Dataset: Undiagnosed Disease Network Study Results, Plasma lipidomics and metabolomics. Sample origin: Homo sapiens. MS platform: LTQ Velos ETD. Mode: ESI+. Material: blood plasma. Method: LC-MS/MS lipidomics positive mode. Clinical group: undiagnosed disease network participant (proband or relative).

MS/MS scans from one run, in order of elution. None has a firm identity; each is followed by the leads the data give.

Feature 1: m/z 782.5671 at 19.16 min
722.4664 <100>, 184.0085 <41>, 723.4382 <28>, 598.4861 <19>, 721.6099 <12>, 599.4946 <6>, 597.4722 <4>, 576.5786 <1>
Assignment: Best ion formula, uncertain: C44H81NO8P+. A better scan would help confirm this. Much of the strong signal is not assigned to this ion.

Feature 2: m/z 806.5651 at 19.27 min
623.5016 <100>, 747.4937 <60> C41H73NaO8P+ (loss of C3H9N), 146.9819 <51> C2H5NaO4P+, 806.5673 <37> C44H82NNaO8P+ precursor, 601.5197 <28> C39H69O4+, 184.0735 <8>, 465.2382 <3>, 504.3447 <1>, 467.2546 <1>, 524.3112 <1>
Assignment: Probably PC 36:3, C44H82NO8P, as [M+Na]+.

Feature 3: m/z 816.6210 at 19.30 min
631.6483 <100> C42H83N2O+, 758.5683 <57> C42H81NO8P+ (loss of C2H6N2), 184.0401 <40> C11H6NO2+, 675.6158 <20>, 674.8610 <11>, 550.3833 <8>, 504.4689 <8>, 505.4061 <5>, 757.3792 <4>, 503.5192 <4>
Assignment: Best ion formula, uncertain: C44H87N3O8P+. Another ion of the same compound would help confirm this.

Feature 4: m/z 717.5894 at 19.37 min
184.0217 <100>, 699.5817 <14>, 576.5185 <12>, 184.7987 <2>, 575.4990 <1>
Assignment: Best ion formula, uncertain: C40H82N2O6P+. A better scan would help confirm this. Much of the strong signal is not assigned to this ion.

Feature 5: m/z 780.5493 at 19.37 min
597.4858 <100>, 146.9820 <61> C2H5NaO4P+, 721.4784 <56> C39H71NaO8P+ (loss of C3H9N), 575.5043 <34> C37H67O4+, 780.5521 <31> C42H80NNaO8P+ precursor, 184.0736 <17>, 465.2380 <4>, 441.2375 <1>, 524.3130 <1>
Assignment: Ion C42H80NNaO8P+, likely [M+Na]+ of C42H80NO8P; structure open.

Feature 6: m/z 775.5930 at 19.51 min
146.9819 <100>, 592.5295 <65> C37H70NO4+, 570.5481 <52> C38H70N2O+•, 716.5223 <17> C39H75NO8P+ (loss of C3H9N), 184.0735 <7> C5H15NO4P+, 474.2975 <6> C24H45NO6P+, 775.5958 <5> C42H84N2O8P+ precursor, 272.2974 <3>, 591.5229 <2>, 427.2225 <2>
Assignment: Best ion formula, uncertain: C42H84N2O8P+. A better scan would help confirm this.

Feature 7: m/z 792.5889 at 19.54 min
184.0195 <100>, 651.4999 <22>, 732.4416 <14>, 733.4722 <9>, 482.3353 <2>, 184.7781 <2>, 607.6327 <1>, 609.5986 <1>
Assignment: Best ion formula, uncertain: C46H83NO7P+. Much of the strong signal is not assigned to this ion.

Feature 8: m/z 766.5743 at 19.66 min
184.0287 <100> C8H9O3P+•, 625.5076 <26> C40H67NO4+•, 526.3098 <11>, 480.2996 <3>
Assignment: Best ion formula, uncertain: C44H81NO7P+. A better scan would help confirm this.

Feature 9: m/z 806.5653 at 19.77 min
623.5018 <100>, 747.4940 <52> C41H73NaO8P+ (loss of C3H9N), 146.9819 <43> C2H5NaO4P+, 806.5673 <29> C44H82NNaO8P+ precursor, 601.5198 <25> C39H69O4+, 184.0736 <12>, 491.2542 <3>, 313.2739 <2>
Assignment: Probably PC 36:3, C44H82NO8P, as [M+Na]+.

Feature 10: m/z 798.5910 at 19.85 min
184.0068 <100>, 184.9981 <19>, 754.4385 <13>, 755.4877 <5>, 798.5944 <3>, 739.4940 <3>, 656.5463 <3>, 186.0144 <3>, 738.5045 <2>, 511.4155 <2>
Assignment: Best ion formula, uncertain: C45H83NO8P+. What was isolated is the M+2 isotope of that ion.

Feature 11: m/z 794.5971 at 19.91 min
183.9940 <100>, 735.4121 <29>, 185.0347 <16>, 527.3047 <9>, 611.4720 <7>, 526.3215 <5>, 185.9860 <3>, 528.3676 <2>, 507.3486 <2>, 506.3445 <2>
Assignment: Best ion formula, uncertain: C46H83NO7P+. What was isolated is the M+2 isotope of that ion.

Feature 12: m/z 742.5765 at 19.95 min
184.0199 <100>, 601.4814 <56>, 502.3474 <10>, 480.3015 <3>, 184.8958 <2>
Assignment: Best ion formula, uncertain: C42H81NO7P+. A better scan would help confirm this. Much of the strong signal is not assigned to this ion.

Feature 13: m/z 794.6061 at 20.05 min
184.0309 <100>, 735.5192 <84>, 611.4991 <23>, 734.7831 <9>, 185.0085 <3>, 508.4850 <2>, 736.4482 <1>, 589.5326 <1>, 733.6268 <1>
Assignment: Best ion formula, uncertain: C46H85NO7P+. A better scan would help confirm this.

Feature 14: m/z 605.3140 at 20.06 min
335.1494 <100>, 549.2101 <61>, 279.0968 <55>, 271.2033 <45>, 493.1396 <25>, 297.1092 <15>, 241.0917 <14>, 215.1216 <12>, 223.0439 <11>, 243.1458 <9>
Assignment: Ion formula C33H51O6P2+; adduct and structure open. A better scan would help confirm this.

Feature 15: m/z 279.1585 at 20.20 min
149.0234 <100> C8H5O3+, 223.0521 <13>, 205.0407 <2>
Assignment: Ion C16H23O4+, likely [M+H]+ of C16H22O4; structure open. Likely class: Benzene and substituted derivatives.
Structure candidates for C16H22O4 [M+H]+, most likely first: Dibutyl phthalate, CCCCOC(=O)c1ccccc1C(=O)OCCCC (0.27); Diisobutyl phthalate, CC(C)COC(=O)c1ccccc1C(=O)OCC(C)C (0.08); Octyl hydrogen phthalate, CCCCCCCCOC(=O)c1ccccc1C(=O)O (0.06); not listed (0.59)

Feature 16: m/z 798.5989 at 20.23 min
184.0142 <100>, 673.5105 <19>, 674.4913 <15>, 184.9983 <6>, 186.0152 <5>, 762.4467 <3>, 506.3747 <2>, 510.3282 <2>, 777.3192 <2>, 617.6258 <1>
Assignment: Best ion formula, uncertain: C45H85NO8P+. A better scan would help confirm this.

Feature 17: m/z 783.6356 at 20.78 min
184.0289 <100> C8H9O3P+•, 723.4835 <31>, 724.4879 <19>, 765.6147 <19>, 599.5536 <6>, 600.4866 <4>, 184.7954 <1>
Assignment: Ion C45H88N2O6P+, likely [M+H]+ of C45H87N2O6P; structure open. A better scan would help confirm this.

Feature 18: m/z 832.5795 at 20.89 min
649.5172 <100>, 146.9819 <40> C2H5NaO4P+, 773.5088 <18> C43H75NaO8P+ (loss of C3H9N), 627.5351 <16> C41H71O4+, 341.3050 <7> C21H41O3+, 832.5855 <5> C46H84NNaO8P+ precursor, 489.2376 <5> C25H39NaO6P+, 469.2708 <2>, 506.3621 <1>, 184.0725 <1>
Assignment: Tentatively the lipid PC 38:4 (C46H84NO8P, [M+Na]+).

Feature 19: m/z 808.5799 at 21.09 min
625.5173 <100>, 749.5098 <68> C41H75NaO8P+ (loss of C3H9N), 146.9820 <54> C2H5NaO4P+, 808.5841 <45> C44H84NNaO8P+ precursor, 603.5354 <30> C39H71O4+, 184.0736 <14>, 465.2382 <3>, 524.3116 <1>, 502.3291 <1>, 469.2688 <1>
Assignment: Best ion formula, uncertain: C44H84NNaO8P+.

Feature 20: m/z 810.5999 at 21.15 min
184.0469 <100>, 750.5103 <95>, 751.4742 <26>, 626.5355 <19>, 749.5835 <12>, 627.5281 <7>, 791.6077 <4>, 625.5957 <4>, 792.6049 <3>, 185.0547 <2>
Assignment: Best ion formula, uncertain: C46H85NO8P+. A better scan would help confirm this.

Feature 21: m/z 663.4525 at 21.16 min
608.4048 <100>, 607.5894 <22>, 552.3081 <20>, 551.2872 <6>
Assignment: Ion formula C42H64O4P+; adduct and structure open. A better scan would help confirm this.

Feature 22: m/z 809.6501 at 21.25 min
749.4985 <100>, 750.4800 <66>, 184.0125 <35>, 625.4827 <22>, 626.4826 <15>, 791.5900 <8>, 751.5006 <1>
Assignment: Best ion formula, uncertain: C47H90N2O6P+. A better scan would help confirm this. Much of the strong signal is not assigned to this ion.

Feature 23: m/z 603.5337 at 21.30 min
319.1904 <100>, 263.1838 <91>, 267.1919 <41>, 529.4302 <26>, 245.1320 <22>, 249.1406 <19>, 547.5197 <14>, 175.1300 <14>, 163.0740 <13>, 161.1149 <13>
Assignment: Best ion formula, uncertain: C39H71O4+. Much of the strong signal is not assigned to this ion.

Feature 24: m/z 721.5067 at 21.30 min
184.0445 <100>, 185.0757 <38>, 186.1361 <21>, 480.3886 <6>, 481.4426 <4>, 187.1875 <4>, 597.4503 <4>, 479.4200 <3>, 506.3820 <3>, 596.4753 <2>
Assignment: Best ion formula, uncertain: C38H73O12+. A better scan would help confirm this. Much of the strong signal is not assigned to this ion.

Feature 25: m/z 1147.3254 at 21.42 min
1112.8304 <100>, 505.3430 <36> C35H46NaO+, 796.4028 <33>, 669.2473 <30>, 416.0530 <27> C23H12O8+•, 359.0613 <24> C14H15O11+, 327.3547 <21>, 355.0718 <17> C8H19O15+, 969.3911 <15>, 430.1072 <14> C16H23NaO12+•
Assignment: Best ion formula, uncertain: C54H60NaO26+.

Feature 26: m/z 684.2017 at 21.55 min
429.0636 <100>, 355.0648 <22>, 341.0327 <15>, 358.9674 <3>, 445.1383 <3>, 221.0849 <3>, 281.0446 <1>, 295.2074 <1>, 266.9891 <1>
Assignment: Reads as siloxane background ion. A better scan would help confirm this.

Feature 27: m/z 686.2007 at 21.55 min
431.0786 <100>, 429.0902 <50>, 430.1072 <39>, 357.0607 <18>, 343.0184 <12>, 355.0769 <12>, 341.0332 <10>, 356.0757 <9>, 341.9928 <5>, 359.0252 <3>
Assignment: Reads as siloxane background ion. A better scan would help confirm this.

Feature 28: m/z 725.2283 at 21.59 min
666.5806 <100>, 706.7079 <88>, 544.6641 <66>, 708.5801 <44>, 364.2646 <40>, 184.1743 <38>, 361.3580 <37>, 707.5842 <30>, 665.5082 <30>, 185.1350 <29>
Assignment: Best ion formula, uncertain: C33H41O18+. A better scan would help confirm this. Much of the strong signal is not assigned to this ion.

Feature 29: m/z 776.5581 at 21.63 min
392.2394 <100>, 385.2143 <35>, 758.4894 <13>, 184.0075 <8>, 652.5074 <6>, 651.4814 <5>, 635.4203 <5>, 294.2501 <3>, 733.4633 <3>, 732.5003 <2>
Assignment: Ion formula C45H79NO7P+; adduct and structure open. A better scan would help confirm this.

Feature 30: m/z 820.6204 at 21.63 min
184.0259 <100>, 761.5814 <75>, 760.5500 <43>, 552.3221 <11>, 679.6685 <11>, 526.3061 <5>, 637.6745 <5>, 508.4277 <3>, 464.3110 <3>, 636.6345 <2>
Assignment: Best ion formula, uncertain: C48H87NO7P+. A better scan would help confirm this. Much of the strong signal is not assigned to this ion.
